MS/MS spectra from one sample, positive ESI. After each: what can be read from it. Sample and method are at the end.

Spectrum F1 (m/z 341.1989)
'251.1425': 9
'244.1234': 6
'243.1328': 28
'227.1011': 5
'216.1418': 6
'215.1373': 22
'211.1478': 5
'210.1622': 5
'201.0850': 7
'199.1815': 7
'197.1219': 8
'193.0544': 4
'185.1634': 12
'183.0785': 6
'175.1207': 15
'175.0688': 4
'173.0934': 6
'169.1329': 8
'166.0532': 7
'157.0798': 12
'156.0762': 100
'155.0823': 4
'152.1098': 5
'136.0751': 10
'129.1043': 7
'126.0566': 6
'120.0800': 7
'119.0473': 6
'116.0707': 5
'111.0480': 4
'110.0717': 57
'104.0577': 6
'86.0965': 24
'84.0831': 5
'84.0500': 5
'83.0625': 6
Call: By mass alone: 156.0762 C6H10N3O2+, 120.0800 C8H10N+, 116.0707 C5H10NO2+, 86.0965 C5H12N+. Often a marker: 86.0965 (leucine or isoleucine immonium); isomers are possible. Formula: undetermined. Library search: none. Elutes at 182 s.

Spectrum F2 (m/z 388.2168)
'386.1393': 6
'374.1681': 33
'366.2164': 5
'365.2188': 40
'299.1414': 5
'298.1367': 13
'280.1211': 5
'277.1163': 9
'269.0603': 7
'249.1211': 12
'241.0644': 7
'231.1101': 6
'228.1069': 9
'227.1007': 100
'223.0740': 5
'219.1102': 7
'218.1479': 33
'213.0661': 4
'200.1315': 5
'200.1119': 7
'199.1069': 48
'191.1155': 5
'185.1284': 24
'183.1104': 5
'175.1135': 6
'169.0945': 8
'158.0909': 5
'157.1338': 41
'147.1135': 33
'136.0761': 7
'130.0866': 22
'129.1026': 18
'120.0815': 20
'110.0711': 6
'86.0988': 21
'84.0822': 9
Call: By mass alone: 157.1338 C8H17N2O+, 136.0761 C8H10NO+, 130.0866 C6H12NO2+, 129.1026 C6H13N2O+, 120.0815 C8H10N+, 110.0711 C5H8N3+. Often a marker: 120.0815 (phenylalanine immonium); isomers are possible. Formula: undetermined. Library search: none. Elutes at 184 s.

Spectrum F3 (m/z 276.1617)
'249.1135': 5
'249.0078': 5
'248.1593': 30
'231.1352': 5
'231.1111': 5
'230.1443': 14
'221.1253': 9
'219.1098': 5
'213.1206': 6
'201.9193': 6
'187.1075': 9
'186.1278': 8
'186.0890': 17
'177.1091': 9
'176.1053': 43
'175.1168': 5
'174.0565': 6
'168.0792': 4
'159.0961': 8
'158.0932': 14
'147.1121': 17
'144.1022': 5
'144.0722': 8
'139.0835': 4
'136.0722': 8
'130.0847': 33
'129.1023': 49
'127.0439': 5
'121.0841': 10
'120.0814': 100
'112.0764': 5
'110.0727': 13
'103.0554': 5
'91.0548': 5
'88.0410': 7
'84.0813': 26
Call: By mass alone: 147.1121 C6H15N2O2+, 144.1022 C7H14NO2+, 120.0814 C8H10N+, 91.0548 C7H7+, 84.0813 C5H10N+. Often a marker: 120.0814 (phenylalanine immonium), 84.0813 (lysine or pipecolate immonium); isomers are possible. Formula: undetermined. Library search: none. Elutes at 165 s.

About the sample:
Species: Mus musculus
Acquired on: maXis 4G
Preparation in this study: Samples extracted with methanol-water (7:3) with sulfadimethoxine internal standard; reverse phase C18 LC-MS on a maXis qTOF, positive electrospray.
Sample: material: colon; treatment: glycocholic acid gavage; extract: methanol-water (7:3)
Study: Bile acids gavage experiment
